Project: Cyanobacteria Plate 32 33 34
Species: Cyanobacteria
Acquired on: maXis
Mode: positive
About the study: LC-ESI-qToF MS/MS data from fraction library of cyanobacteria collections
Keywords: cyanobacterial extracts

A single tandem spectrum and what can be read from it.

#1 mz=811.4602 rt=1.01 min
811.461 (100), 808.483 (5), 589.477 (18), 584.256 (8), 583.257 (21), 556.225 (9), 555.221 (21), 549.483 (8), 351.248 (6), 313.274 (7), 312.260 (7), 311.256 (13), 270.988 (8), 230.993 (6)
Best ion formula, uncertain: C44H68NaO12+.
